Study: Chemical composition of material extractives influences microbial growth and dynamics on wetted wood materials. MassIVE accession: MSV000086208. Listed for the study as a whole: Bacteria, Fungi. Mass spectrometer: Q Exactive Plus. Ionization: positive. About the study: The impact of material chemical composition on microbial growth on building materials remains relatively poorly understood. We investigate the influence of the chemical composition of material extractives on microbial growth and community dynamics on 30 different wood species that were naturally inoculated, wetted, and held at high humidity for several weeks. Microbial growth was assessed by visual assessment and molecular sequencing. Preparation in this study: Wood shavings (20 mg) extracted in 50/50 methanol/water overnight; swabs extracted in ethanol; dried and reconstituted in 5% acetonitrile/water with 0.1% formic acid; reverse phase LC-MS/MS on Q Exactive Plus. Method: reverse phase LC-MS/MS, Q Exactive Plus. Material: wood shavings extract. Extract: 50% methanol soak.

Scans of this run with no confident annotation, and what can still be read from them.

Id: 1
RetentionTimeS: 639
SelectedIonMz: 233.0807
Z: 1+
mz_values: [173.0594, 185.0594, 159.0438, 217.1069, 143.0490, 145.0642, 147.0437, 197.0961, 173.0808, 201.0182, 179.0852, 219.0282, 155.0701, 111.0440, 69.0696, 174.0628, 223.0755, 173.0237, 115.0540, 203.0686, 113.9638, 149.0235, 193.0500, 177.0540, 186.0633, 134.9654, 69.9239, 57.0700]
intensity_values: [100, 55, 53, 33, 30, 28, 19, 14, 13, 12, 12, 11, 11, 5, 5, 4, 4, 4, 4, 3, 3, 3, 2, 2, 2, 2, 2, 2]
label: ["C11H9O2+ loss of C2H4O2", "C12H9O2+ loss of CH4O2", "C10H7O2+ loss of C3H6O2", null, "C10H7O+ loss of C3H6O3", "C10H9O+ loss of C3H4O3", "C9H7O2+ loss of C4H6O2", null, null, null, null, null, null, "C6H7O2+ loss of C7H6O2", "C5H9+ loss of C8H4O4", null, null, null, null, null, null, null, null, null, null, null, null, null]
Call: Tentative composition C13H13O4+.

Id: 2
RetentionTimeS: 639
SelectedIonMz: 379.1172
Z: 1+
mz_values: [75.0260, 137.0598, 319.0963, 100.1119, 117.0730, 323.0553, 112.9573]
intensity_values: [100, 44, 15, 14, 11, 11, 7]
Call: Tentative composition C20H20NaO6+. Another ion of the same compound would help confirm this. Some main peaks are unassigned, so the spectrum may be mixed.

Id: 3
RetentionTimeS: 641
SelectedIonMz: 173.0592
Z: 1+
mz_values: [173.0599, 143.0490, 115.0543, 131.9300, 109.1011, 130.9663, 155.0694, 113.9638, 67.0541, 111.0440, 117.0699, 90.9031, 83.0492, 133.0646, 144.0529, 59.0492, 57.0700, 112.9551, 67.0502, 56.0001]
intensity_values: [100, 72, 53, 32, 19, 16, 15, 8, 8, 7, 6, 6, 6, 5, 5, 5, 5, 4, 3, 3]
label: ["precursor", "C10H7O+ loss of CH2O", "C9H7+ loss of C2H2O2", null, null, null, null, null, null, null, "C9H9+ loss of C2O2", null, null, null, null, null, null, null, null, null]
Call: Tentative composition C11H9O2+.

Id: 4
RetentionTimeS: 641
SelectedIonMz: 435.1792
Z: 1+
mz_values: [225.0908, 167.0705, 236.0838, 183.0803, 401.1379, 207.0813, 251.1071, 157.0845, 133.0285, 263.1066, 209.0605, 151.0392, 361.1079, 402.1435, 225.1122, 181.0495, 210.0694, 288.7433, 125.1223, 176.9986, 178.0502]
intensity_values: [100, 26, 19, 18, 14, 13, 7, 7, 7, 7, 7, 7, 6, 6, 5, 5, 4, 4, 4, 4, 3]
label: ["C15H13O2+", "C9H11O3+", null, "C13H11O+", "C25H21O5+ loss of CH6O", "C15H11O+", "C17H15O2+ loss of C9H12O4", "C8H13O3+", "C8H5O2+", "C18H15O2+ loss of C8H12O4", "C14H9O2+", "C8H7O3+", "C22H17O5+ loss of C4H10O", null, "C12H17O4+", "C9H9O4+", null, null, null, null, null]
Call: Tentative composition C26H27O6+.

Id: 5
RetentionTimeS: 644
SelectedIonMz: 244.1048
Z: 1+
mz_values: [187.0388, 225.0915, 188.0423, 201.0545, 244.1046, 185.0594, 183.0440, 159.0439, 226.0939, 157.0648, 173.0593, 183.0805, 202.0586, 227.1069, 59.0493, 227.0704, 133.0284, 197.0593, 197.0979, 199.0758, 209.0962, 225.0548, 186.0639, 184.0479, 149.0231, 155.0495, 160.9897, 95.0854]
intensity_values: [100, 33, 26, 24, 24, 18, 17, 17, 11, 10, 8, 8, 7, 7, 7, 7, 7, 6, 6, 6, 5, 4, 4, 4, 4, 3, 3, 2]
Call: Probably not a sample metabolite as such: calcium adduct ion, CaC10H22NOS+.

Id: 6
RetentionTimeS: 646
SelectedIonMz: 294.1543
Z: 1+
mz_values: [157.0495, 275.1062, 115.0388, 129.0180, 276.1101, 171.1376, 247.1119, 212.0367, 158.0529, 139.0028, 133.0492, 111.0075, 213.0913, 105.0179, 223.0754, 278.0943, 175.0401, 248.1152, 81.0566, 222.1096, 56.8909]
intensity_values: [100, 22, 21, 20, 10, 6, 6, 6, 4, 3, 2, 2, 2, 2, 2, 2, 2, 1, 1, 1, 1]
label: ["C7H9O4+ loss of C5H15NO3", null, "C5H7O3+ loss of C7H17NO4", "C5H5O4+ loss of C7H19NO3", null, "C10H19O2+ loss of C2H5NO5", null, null, null, null, null, null, null, null, null, null, null, null, null, null, null]
Call: Likely Triethyl citrate, CCOC(=O)CC(O)(CC(=O)OCC)C(=O)OCC (C12H20O7, [M+NH4]+). Class: Carboxylic acids and derivatives.
Structure candidates for C12H20O7 [M+NH4]+, most likely first: Triethyl citrate, CCOC(=O)CC(O)(CC(=O)OCC)C(=O)OCC 0.85; not listed 0.15

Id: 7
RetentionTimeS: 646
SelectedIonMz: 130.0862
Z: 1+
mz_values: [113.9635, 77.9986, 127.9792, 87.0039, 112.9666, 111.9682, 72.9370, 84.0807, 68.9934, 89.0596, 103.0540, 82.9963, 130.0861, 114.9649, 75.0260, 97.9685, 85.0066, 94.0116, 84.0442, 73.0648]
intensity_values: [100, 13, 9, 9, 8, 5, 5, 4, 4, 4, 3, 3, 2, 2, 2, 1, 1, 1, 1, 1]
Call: The ion is C6H12NO2+. Some main peaks are unassigned, so the spectrum may be mixed.

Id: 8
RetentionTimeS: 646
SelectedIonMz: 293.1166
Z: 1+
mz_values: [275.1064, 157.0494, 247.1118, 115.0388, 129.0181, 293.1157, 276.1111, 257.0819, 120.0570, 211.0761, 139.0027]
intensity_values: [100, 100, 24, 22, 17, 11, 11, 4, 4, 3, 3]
label: ["C19H15O2+ loss of H2O", null, "C18H15O+ loss of CH2O2", "C5H7O3+ loss of C14H10", null, "precursor", null, null, null, null, null]
Call: C19H17O3+; most likely C19H16O3 as [M+H]+. No structure assigned.
